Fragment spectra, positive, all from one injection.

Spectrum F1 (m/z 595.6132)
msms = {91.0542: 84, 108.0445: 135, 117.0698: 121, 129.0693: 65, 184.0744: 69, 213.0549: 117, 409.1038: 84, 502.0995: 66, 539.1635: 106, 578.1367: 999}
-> Tentative composition C38H79N2O2+. This scan alone may not settle the call. Much of the strong signal is not assigned to this ion. RT 33.4 min.

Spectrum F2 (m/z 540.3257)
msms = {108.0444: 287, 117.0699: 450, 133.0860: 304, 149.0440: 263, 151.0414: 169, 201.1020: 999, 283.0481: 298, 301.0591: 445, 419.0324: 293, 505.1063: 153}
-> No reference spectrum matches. No formula scored well. Low-mass fragments fit 117.0699 C9H9+. RT 33.2 min.

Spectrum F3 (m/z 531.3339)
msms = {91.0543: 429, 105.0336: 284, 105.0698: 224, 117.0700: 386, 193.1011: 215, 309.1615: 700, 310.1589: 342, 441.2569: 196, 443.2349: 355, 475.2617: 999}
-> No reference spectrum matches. No formula scored well. Low-mass fragments fit 117.0700 C9H9+, 105.0698 C8H9+, 91.0543 C7H7+. Commonly read as 91.0543 (benzyl or tropylium), though other structures fit. RT 31.6 min.

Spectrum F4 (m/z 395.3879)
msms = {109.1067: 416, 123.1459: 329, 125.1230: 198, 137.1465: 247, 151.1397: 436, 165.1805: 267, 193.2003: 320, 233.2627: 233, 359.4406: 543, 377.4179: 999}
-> Composition C26H51O2+; not identified further. This scan alone may not settle the call. Much of the strong signal is not assigned to this ion. RT 31.6 min.

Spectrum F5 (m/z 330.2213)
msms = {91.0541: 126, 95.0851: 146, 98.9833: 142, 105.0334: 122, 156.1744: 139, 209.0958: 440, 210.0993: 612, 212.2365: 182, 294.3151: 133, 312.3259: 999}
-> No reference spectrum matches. No formula scored well. Low-mass fragments fit 156.1744 C10H22N+, 95.0851 C7H11+, 91.0541 C7H7+. RT 32.5 min.

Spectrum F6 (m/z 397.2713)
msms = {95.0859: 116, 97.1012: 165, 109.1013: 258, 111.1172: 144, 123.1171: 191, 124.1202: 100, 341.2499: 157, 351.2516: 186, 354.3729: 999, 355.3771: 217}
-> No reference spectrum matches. No formula scored well. Low-mass fragments fit 123.1171 C9H15+, 111.1172 C8H15+, 109.1013 C8H13+, 97.1012 C7H13+, 95.0859 C7H11+. RT 33.3 min.

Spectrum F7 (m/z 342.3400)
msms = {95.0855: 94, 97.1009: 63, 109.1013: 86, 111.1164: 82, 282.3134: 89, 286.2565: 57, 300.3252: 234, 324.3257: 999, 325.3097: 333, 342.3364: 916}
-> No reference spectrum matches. No formula scored well. Low-mass fragments fit 111.1164 C8H15+, 109.1013 C8H13+, 97.1009 C7H13+, 95.0855 C7H11+. RT 32.2 min.

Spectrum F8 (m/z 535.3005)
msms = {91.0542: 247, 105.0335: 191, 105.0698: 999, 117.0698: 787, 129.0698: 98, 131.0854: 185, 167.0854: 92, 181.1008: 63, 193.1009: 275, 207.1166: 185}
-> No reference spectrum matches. Candidate ion formulas, none certain: C28H43N2O8+ (95% of fragment height). Low-mass fragments fit 131.0854 C10H11+, 129.0698 C10H9+, 117.0698 C9H9+, 105.0698 C8H9+, 91.0542 C7H7+. Commonly read as 91.0542 (benzyl or tropylium), though other structures fit. RT 32.0 min.

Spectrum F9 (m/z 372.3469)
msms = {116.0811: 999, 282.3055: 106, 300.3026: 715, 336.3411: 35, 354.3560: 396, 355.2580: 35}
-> Tentative composition C22H46NO3+. Much of the strong signal is not assigned to this ion. RT 31.9 min.

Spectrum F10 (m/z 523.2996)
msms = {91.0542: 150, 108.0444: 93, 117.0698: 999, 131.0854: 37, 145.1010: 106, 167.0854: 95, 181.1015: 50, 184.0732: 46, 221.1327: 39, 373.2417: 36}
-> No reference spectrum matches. Candidate ion formulas, none certain: C27H43N2O8+ (92% of fragment height). Low-mass fragments fit 145.1010 C11H13+, 117.0698 C9H9+, 91.0542 C7H7+. Commonly read as 91.0542 (benzyl or tropylium), though other structures fit. RT 32.9 min.

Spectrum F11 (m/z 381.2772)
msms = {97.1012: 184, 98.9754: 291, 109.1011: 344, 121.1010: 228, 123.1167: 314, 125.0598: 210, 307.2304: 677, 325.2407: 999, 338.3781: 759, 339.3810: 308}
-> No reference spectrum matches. No formula scored well. Low-mass fragments fit 123.1167 C9H15+, 121.1010 C9H13+, 109.1011 C8H13+, 97.1012 C7H13+. RT 32.1 min.

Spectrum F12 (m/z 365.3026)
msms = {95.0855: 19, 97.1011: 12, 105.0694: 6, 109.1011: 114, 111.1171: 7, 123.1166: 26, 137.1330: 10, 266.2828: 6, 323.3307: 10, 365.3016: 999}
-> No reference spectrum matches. Candidate ion formulas, none certain: C23H41O3+ (86% of fragment height). Low-mass fragments fit 137.1330 C10H17+, 123.1166 C9H15+, 111.1171 C8H15+, 109.1011 C8H13+, 105.0694 C8H9+, 97.1011 C7H13+, 95.0855 C7H11+. RT 32.6 min.

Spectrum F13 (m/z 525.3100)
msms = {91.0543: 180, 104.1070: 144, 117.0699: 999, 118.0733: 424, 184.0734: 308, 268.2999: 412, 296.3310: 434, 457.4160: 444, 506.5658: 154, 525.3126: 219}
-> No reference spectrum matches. No formula scored well. Low-mass fragments fit 117.0699 C9H9+, 104.1070 C5H14NO+, 91.0543 C7H7+. Commonly read as 91.0543 (benzyl or tropylium), though other structures fit. RT 33.2 min.

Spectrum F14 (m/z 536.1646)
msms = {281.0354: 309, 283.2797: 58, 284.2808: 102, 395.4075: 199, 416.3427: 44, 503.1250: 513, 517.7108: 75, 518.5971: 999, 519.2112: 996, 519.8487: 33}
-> Likely siloxane background ion. This scan alone may not settle the call. (p = 0.93). RT 33.1 min.

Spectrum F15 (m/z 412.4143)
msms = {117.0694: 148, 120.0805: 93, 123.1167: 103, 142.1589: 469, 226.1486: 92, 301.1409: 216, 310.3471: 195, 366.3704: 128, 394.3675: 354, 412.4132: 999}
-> Tentative composition C26H54NO2+. RT 32.0 min.

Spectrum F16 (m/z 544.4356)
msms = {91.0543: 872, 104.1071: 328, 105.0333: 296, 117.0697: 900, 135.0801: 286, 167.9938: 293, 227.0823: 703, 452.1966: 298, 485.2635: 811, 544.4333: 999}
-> Composition C34H58NO4+; not identified further. RT 32.3 min.

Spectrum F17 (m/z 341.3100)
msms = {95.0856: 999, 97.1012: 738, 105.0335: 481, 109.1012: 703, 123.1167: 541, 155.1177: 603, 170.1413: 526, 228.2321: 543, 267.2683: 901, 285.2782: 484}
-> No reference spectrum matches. No formula scored well. Low-mass fragments fit 123.1167 C9H15+, 109.1012 C8H13+, 97.1012 C7H13+, 95.0856 C7H11+. RT 32.2 min.

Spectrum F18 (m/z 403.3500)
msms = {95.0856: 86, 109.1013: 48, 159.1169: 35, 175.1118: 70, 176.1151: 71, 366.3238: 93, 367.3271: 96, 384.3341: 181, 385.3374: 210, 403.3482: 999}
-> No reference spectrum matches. No formula scored well. Low-mass fragments fit 159.1169 C12H15+, 109.1013 C8H13+, 95.0856 C7H11+. RT 33.6 min.

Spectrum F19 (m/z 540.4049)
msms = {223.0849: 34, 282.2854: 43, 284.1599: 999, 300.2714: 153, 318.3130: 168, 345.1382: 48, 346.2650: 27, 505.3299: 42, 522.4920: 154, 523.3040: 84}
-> Tentative composition C34H54NO4+. This scan alone may not settle the call. Much of the strong signal is not assigned to this ion. RT 31.9 min.

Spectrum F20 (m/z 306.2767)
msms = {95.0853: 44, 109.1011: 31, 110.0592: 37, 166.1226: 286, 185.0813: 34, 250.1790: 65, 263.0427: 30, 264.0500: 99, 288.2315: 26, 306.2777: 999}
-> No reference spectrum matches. No formula scored well. Low-mass fragments fit 95.0853 C7H11+. RT 31.7 min.

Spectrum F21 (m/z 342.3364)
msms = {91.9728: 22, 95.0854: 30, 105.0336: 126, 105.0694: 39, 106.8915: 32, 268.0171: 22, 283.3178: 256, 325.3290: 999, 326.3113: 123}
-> Composition C21H44NO2+; not identified further. This scan alone may not settle the call. Much of the strong signal is not assigned to this ion. RT 31.6 min.

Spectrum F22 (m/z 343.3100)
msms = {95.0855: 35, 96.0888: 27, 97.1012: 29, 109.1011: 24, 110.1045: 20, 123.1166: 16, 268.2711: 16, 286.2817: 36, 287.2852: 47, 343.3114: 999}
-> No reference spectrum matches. No formula scored well. Low-mass fragments fit 123.1166 C9H15+, 109.1011 C8H13+, 97.1012 C7H13+, 95.0855 C7H11+. RT 33.4 min.

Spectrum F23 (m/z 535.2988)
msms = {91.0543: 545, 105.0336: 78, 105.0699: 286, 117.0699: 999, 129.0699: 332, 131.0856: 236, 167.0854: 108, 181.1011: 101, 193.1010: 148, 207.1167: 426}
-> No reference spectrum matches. Candidate ion formulas, none certain: C40H39O+ (97% of fragment height). Low-mass fragments fit 131.0856 C10H11+, 129.0699 C10H9+, 117.0699 C9H9+, 105.0699 C8H9+, 91.0543 C7H7+. Commonly read as 91.0543 (benzyl or tropylium), though other structures fit. RT 33.8 min.

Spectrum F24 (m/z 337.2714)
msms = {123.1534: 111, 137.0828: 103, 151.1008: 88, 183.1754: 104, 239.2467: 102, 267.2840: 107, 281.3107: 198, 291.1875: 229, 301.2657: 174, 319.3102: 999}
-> Composition C21H37O3+; not identified further. This scan alone may not settle the call. Much of the strong signal is not assigned to this ion. RT 32.5 min.

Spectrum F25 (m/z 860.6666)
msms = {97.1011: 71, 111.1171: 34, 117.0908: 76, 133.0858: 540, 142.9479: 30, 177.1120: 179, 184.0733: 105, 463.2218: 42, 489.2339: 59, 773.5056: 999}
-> C44H94NO14+; most likely C44H90O14 as [M+NH4]+. No structure assigned. Much of the strong signal is not assigned to this ion. RT 33.3 min.

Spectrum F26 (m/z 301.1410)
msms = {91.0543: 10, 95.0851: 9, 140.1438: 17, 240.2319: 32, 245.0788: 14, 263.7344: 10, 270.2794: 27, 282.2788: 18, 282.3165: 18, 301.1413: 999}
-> Tentative composition C16H22NaO4+. RT 31.5 min.

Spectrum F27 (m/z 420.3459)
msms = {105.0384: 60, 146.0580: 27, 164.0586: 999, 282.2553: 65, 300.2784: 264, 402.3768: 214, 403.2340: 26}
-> Composition C26H46NO3+; not identified further. This scan alone may not settle the call. Much of the strong signal is not assigned to this ion. RT 31.8 min.

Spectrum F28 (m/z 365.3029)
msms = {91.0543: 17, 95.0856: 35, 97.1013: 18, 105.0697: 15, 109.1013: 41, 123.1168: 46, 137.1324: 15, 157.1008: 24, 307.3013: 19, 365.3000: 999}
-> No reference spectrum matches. No formula scored well. Low-mass fragments fit 157.1008 C12H13+, 137.1324 C10H17+, 123.1168 C9H15+, 109.1013 C8H13+, 105.0697 C8H9+, 97.1013 C7H13+, 95.0856 C7H11+, 91.0543 C7H7+. Commonly read as 91.0543 (benzyl or tropylium), though other structures fit. RT 31.6 min.

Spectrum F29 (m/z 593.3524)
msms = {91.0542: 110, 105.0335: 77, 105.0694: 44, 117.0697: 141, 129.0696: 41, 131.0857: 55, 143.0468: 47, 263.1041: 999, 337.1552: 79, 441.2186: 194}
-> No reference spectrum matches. No formula scored well. Low-mass fragments fit 131.0857 C10H11+, 117.0697 C9H9+, 91.0542 C7H7+. RT 32.1 min.

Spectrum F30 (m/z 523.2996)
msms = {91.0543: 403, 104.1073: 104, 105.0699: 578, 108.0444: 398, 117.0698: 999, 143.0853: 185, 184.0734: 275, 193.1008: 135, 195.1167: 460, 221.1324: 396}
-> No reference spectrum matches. Candidate ion formulas, none certain: C27H43N2O8+ (95% of fragment height). Low-mass fragments fit 143.0853 C11H11+, 117.0698 C9H9+, 105.0699 C8H9+, 104.1073 C5H14NO+, 91.0543 C7H7+. Commonly read as 91.0543 (benzyl or tropylium), though other structures fit. RT 31.9 min.

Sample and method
Organism or sample type: Homo sapiens
Mass spectrometer: LTQ Orbitrap Velos
Method: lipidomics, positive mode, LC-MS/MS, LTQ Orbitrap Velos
Material: primary human airway epithelial cells
Time: 12 h
Treatment: icMERS-CoV infection
Extract: MPLEx chloroform/methanol, lipid phase
Title: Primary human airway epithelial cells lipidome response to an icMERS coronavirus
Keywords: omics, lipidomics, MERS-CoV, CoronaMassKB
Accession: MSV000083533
